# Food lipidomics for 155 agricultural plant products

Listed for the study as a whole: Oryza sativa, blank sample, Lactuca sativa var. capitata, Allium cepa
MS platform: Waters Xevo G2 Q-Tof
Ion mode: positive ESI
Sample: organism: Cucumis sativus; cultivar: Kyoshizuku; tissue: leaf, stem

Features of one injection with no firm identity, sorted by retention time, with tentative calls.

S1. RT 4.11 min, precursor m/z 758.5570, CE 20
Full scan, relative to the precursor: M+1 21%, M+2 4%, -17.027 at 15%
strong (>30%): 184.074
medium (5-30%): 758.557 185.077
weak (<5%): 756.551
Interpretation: Probably PC 34:3, C42H78NO8P, as [M+H]+. The selected precursor is its M+2 isotope peak.

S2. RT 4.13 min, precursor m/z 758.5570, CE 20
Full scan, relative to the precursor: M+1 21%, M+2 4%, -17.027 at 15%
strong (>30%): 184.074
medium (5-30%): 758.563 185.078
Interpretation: Probably PC 34:3, C42H78NO8P, as [M+H]+. The selected precursor is its M+2 isotope peak.

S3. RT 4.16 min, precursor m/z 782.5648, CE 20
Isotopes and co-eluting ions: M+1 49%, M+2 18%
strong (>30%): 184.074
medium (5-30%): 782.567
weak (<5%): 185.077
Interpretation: Likely formula C44H80NO8P ([M+H]+, ion C44H81NO8P+). Class: Glycerophospholipids.

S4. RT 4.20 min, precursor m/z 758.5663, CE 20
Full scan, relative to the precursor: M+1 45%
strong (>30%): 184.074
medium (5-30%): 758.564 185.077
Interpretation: A weak lead: PC 34:2, C42H80NO8P, [M+H]+.

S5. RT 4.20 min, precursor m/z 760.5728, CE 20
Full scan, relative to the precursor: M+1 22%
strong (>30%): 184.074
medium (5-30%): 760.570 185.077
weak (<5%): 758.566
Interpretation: Probably PC 34:2, C42H80NO8P, as [M+H]+. The selected precursor is its M+2 isotope peak.

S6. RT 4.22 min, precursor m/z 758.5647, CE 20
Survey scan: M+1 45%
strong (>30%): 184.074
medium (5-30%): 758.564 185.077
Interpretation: A weak lead: PC 34:2, C42H80NO8P, [M+H]+.

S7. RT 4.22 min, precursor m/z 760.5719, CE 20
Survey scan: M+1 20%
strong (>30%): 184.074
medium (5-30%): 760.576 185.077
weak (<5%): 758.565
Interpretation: Probably PC 34:2, C42H80NO8P, as [M+H]+. The selected precursor is its M+2 isotope peak.

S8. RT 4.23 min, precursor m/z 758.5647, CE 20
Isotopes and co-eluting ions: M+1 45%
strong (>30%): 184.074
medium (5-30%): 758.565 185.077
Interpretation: A weak lead: PC 34:2, C42H80NO8P, [M+H]+.

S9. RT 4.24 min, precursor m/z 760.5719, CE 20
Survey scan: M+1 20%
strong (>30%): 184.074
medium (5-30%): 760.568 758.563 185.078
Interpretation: Probably PC 34:2, C42H80NO8P, as [M+H]+. The selected precursor is its M+2 isotope peak.

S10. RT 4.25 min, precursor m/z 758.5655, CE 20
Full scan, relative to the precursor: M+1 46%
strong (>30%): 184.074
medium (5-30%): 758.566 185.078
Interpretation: A weak lead: PC 34:2, C42H80NO8P, [M+H]+.

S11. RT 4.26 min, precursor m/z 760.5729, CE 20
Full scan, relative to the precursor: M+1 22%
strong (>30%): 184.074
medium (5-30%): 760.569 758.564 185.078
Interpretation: Probably PC 34:2, C42H80NO8P, as [M+H]+. The selected precursor is its M+2 isotope peak.

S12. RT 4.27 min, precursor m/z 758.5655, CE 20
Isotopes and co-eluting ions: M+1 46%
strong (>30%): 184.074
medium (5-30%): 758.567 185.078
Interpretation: A weak lead: PC 34:2, C42H80NO8P, [M+H]+.

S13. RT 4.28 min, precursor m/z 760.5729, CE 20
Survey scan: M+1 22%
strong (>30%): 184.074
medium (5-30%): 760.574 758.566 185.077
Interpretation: Probably PC 34:2, C42H80NO8P, as [M+H]+. The selected precursor is its M+2 isotope peak.

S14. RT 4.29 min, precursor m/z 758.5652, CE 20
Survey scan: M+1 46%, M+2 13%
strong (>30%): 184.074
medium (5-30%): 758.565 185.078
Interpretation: A weak lead: PC 34:2, C42H80NO8P, [M+H]+.

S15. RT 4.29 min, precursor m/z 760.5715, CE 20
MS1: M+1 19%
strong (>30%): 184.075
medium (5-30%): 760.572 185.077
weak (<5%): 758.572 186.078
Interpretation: Probably PC 34:2, C42H80NO8P, as [M+H]+. The selected precursor is its M+2 isotope peak.

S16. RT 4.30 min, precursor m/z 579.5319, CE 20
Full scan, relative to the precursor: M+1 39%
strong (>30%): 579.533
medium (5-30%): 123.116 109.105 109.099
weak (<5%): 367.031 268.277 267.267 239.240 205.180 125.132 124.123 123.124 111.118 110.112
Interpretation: Low-mass fragments fit 125.132 C9H17+, 111.118 C8H15+. Formula: undetermined. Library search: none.

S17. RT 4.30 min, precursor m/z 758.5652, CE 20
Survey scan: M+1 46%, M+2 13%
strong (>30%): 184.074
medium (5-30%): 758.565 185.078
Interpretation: A weak lead: PC 34:2, C42H80NO8P, [M+H]+.

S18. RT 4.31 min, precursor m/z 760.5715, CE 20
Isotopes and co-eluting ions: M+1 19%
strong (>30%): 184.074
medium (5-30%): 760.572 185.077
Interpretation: Probably PC 34:2, C42H80NO8P, as [M+H]+. The selected precursor is its M+2 isotope peak.

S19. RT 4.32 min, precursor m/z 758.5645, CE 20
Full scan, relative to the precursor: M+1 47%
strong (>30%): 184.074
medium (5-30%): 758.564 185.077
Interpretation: A weak lead: PC 34:2, C42H80NO8P, [M+H]+.

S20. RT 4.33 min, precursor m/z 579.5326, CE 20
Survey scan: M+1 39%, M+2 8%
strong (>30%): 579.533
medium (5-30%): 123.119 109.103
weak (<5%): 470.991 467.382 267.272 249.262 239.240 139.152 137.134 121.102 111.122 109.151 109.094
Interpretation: The ion is C37H71O4+. This scan alone may not settle the call.

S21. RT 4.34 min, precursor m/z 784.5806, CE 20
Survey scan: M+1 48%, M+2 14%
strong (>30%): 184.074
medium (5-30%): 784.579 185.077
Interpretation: Likely formula C44H82NO8P ([M+H]+, ion C44H83NO8P+).

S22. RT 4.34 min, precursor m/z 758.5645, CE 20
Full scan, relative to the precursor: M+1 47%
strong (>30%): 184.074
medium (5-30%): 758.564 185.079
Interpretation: Likely formula C42H80NO8P ([M+H]+, ion C42H81NO8P+). Class: Glycerophospholipids.

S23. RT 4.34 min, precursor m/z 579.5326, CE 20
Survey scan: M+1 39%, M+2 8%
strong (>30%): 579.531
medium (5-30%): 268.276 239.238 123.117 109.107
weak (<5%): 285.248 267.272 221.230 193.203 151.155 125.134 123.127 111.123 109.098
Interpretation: The ion is C37H71O4+. This scan alone may not settle the call.

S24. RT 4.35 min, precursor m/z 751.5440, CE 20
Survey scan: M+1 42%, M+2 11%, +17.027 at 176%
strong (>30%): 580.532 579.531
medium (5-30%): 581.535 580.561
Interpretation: Tentative composition C40H80O10P+.

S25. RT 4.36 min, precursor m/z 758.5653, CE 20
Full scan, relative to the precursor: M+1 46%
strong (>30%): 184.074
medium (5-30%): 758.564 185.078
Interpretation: A weak lead: PC 34:2, C42H80NO8P, [M+H]+.

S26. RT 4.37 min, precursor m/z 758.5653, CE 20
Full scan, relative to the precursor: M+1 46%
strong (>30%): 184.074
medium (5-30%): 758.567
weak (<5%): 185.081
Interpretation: Likely formula C42H80NO8P ([M+H]+, ion C42H81NO8P+). Class: Glycerophospholipids.
Peak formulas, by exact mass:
  185.081 = C9H13O4+
  758.567 = precursor

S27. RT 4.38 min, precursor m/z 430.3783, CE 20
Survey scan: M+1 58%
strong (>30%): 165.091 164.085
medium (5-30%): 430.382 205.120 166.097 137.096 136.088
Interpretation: Tentative composition C29H49O2+. The selected precursor is its M+1 isotope peak.

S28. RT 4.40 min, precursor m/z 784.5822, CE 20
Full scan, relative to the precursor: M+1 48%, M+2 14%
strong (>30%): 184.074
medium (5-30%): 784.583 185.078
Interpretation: Likely formula C44H82NO8P ([M+H]+, ion C44H83NO8P+). Class: Glycerophospholipids.

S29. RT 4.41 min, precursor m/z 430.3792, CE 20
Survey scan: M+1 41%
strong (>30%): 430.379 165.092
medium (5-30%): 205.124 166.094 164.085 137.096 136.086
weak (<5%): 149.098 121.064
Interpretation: Tentative composition C29H49O2+. The selected precursor is its M+1 isotope peak.
